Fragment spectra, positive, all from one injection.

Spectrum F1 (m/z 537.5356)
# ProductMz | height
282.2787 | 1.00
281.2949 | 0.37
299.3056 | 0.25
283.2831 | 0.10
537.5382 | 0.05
Tentatively N-[2-(hexadecanoylamino)ethyl]hexadecanamide, CCCCCCCCCCCCCCCC(=O)NCCNC(=O)CCCCCCCCCCCCCCC or a related isomer (C34H68N2O2, [M+H]+). Class: Fatty Acyls. Eluted at 21.9 min.
Peak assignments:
  537.5382 precursor
  299.3056 C18H39N2O+
  282.2787 C18H36NO+
  281.2949 C18H37N2+
Chance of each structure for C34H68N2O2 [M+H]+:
  N-[2-(hexadecanoylamino)ethyl]hexadecanamide, CCCCCCCCCCCCCCCC(=O)NCCNC(=O)CCCCCCCCCCCCCCC: 68%
  not listed: 32%

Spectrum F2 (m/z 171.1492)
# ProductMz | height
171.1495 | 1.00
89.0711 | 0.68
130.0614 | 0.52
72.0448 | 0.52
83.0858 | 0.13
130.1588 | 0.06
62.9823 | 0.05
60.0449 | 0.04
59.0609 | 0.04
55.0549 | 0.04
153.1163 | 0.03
Tentatively 3-Cyclohexyl-1,1-dimethylurea, CN(C)C(=O)NC1CCCCC1 (C9H18N2O, [M+H]+). Eluted at 22.0 min.
Peak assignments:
  171.1495 precursor
  89.0711 C3H9N2O+
  83.0858 C6H11+
  72.0448 C3H6NO+
  60.0449 C2H6NO+
  59.0609 C2H7N2+
  55.0549 C4H7+
Chance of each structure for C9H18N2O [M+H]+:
  3-Cyclohexyl-1,1-dimethylurea, CN(C)C(=O)NC1CCCCC1: 52%
  not listed: 48%

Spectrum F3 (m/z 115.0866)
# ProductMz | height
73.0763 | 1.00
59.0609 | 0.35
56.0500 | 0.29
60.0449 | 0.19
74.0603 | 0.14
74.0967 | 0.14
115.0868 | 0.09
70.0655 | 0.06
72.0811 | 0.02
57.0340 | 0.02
Likely formula C5H10N2O ([M+H]+, ion C5H11N2O+). Eluted at 22.0 min.
Peak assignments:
  115.0868 precursor
  74.0603 C3H8NO+
  73.0763 C3H9N2+
  70.0655 C4H8N+
  60.0449 C2H6NO+
  59.0609 C2H7N2+
  56.0500 C3H6N+
Chance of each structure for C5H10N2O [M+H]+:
  N-(1-aminopropylidene)acetamide, CCC(N)=NC(C)=O: 12%
  N-ethanimidoyl-N-methylacetamide, CC(=N)N(C)C(C)=O: 5%
  not listed: 83%

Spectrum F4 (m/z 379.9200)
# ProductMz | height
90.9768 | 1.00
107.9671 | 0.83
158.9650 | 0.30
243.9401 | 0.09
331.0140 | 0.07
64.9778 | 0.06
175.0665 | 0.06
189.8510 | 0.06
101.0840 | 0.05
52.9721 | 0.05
Likely inorganic or metal-containing ion. Eluted at 22.0 min.

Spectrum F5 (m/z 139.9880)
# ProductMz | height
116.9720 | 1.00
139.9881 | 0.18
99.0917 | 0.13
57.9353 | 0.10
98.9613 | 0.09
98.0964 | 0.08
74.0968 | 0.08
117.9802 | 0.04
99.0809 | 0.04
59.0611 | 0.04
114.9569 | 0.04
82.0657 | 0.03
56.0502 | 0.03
Likely nickel adduct ion: NiC4H6N2+. Eluted at 22.0 min.

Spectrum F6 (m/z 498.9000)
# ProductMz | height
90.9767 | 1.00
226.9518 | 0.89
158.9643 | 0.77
Likely salt cluster ion: C7H3O10F6Na6+. Eluted at 22.0 min.

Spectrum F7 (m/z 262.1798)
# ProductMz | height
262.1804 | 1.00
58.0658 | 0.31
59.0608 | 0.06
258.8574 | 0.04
Ion formula C16H24NO2+; adduct and structure open. A better scan would help confirm this. Eluted at 22.0 min.
Peak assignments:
  262.1804 precursor
  58.0658 C3H8N+
Chance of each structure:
  Axomadol, COc1cccc(C2(O)CC(O)CCC2CN(C)C)c1 as [M+H-H2O]+: 28%
  Cc1cccc(C2(O)CCC(=O)CC2CN(C)C)c1 as [M+H]+: 3%
  not listed: 69%

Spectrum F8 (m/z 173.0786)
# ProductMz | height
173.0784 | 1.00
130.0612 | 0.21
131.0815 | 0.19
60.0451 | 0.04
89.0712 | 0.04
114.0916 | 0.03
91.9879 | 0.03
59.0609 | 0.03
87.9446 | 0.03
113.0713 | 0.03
Unassigned. Eluted at 22.0 min.

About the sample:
Mass spectrometer: Q-Exactive plus
Study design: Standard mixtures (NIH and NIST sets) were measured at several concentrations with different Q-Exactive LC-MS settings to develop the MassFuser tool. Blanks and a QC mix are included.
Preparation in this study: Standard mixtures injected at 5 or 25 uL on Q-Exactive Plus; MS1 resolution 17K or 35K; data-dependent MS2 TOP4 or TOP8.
Dose: concentration level 4
Material: NIH standard mixture
Run type: standard
Method: MS1 resolution 35K, TOP4
Study: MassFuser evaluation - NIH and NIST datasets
